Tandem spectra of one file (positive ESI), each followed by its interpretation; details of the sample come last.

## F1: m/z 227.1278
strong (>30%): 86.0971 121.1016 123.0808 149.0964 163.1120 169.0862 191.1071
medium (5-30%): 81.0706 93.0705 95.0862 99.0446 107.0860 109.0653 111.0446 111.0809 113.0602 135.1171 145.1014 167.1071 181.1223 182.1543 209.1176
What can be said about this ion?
Precursor loses 2 H2O to 191.1071, CH2O2 to 181.1223, C2H4O2 to 167.1071, CH2O2 + H2O to 163.1120. Small ions: 135.1171 C10H15+, 121.1016 C9H13+, 107.0860 C8H11+, 99.0446 C5H7O2+, 95.0862 C7H11+, 93.0705 C7H9+, 86.0971 C5H12N+, 81.0706 C6H9+. Formula: undetermined. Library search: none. tR 704 s.

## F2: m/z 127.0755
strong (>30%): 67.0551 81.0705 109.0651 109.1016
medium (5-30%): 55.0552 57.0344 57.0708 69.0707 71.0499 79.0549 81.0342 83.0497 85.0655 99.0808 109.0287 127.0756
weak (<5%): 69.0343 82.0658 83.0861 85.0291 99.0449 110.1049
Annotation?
Likely formula C7H10O2 ([M+H]+, ion C7H11O2+). tR 707 s.
Peak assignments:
  55.0552: C4H7+
  57.0344: C3H5O+
  57.0708: C4H9+
  67.0551: C5H7+
  69.0343: C4H5O+
  69.0707: C5H9+
  71.0499: C4H7O+
  79.0549: C6H7+
  81.0342: C5H5O+
  81.0705: C6H9+
  83.0497: C5H7O+
  85.0655: C5H9O+
  99.0808: C6H11O+
  109.0651: C7H9O+
  127.0756: C7H11O2+ (precursor)

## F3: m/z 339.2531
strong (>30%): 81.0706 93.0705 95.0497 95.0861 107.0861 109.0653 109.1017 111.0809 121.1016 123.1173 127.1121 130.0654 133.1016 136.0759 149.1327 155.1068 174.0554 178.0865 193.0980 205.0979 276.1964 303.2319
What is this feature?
Ion formula C20H35O4+; adduct and structure open. tR 708 s.
Peak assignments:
  81.0706: C6H9+
  93.0705: C7H9+
  95.0497: C6H7O+
  95.0861: C7H11+
  107.0861: C8H11+
  109.0653: C7H9O+
  109.1017: C8H13+
  111.0809: C7H11O+
  121.1016: C9H13+
  123.1173: C9H15+
  127.1121: C8H15O+
  133.1016: C10H13+
  149.1327: C11H17+
  155.1068: C9H15O2+
  303.2319: C20H31O2+

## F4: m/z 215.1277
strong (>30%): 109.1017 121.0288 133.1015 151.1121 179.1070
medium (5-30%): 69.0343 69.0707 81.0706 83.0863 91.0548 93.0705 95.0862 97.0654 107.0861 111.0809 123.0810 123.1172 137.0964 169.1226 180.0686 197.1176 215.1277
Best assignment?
Likely formula C11H18O4 ([M+H]+, ion C11H19O4+). tR 703 s.
Peak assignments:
  69.0343: C4H5O+
  69.0707: C5H9+
  81.0706: C6H9+
  83.0863: C6H11+
  91.0548: C7H7+
  93.0705: C7H9+
  95.0862: C7H11+
  97.0654: C6H9O+
  107.0861: C8H11+
  109.1017: C8H13+
  111.0809: C7H11O+
  123.0810: C8H11O+
  123.1172: C9H15+
  133.1015: C10H13+
  137.0964: C9H13O+
  151.1121: C10H15O+
  169.1226: C10H17O2+
  179.1070: C11H15O2+
  197.1176: C11H17O3+
  215.1277: C11H19O4+ (precursor)

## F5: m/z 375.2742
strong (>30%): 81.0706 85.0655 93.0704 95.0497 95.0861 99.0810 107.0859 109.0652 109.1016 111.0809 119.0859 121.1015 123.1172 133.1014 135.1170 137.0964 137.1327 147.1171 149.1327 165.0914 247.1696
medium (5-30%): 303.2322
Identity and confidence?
Likely formula C20H38O6 ([M+H]+, ion C20H39O6+). tR 703 s.
Peak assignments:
  81.0706: C6H9+
  85.0655: C5H9O+
  93.0704: C7H9+
  95.0497: C6H7O+
  95.0861: C7H11+
  99.0810: C6H11O+
  107.0859: C8H11+
  109.0652: C7H9O+
  109.1016: C8H13+
  111.0809: C7H11O+
  119.0859: C9H11+
  121.1015: C9H13+
  123.1172: C9H15+
  133.1014: C10H13+
  135.1170: C10H15+
  137.0964: C9H13O+
  137.1327: C10H17+
  147.1171: C11H15+
  149.1327: C11H17+
  165.0914: C10H13O2+
  303.2322: C20H31O2+

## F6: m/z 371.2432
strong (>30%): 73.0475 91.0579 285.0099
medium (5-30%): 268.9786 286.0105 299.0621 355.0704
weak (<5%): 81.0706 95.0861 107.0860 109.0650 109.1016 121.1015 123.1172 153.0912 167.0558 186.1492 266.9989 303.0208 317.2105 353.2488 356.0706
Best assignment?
Likely siloxane background ion. tR 708 s.

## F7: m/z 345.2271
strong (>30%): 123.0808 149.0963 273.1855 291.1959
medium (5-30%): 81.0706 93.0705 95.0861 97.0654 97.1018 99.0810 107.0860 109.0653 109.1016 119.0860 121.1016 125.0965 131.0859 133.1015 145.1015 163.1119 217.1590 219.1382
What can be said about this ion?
Tentatively delta14-9-PhytoF, CCC(O)C=CC(O)C1CC(O)C(CCCCCCCC(=O)O)O1 or a related isomer (C18H32O6, [M+H]+). tR 702 s.
Possible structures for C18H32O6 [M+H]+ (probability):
  delta14-9-PhytoF, CCC(O)C=CC(O)C1CC(O)C(CCCCCCCC(=O)O)O1 0.11
  delta14-10-PhytoF, CCC(O)C=CC1OC(C(O)CCCCCCCC(=O)O)CC1O 0.05
  FA 18:2+4O, CCC(O)C1CC(O)C(C=CC(O)CCCCCCCC(=O)O)O1 0.05
  not listed 0.79
Peak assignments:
  81.0706: C6H9+
  93.0705: C7H9+
  95.0861: C7H11+
  97.0654: C6H9O+
  97.1018: C7H13+
  99.0810: C6H11O+
  107.0860: C8H11+
  109.0653: C7H9O+
  109.1016: C8H13+
  119.0860: C9H11+
  121.1016: C9H13+
  123.0808: C8H11O+
  125.0965: C8H13O+
  131.0859: C10H11+
  133.1015: C10H13+
  145.1015: C11H13+
  149.0963: C10H13O+
  163.1119: C11H15O+
  217.1590: C15H21O+
  273.1855: C18H25O2+
  291.1959: C18H27O3+

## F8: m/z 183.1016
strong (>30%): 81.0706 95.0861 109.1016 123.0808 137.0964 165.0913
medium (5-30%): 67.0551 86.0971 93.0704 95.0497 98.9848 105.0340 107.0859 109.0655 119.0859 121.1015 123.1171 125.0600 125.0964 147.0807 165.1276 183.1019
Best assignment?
Precursor loses H2O to 165.0913, CH2O2 to 137.0964, C2H4O2 to 123.0808, C2H2O3 to 109.1016. Small ions: 123.1171 C9H15+, 121.1015 C9H13+, 119.0859 C9H11+, 109.1016 C8H13+, 109.0655 C7H9O+, 107.0859 C8H11+, 95.0861 C7H11+, 95.0497 C6H7O+, 93.0704 C7H9+, 81.0706 C6H9+, 67.0551 C5H7+. Formula: undetermined. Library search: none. tR 703 s.

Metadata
Sample origin: Mus musculus
Acquired on: Q-Exactive
Study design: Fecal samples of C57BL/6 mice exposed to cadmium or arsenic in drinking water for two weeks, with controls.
Run details: medium: drinking water; material: feces; strain: C57BL/6; time: 2 weeks exposure; method: nanoLC Q-Exactive positive DDA
Dataset: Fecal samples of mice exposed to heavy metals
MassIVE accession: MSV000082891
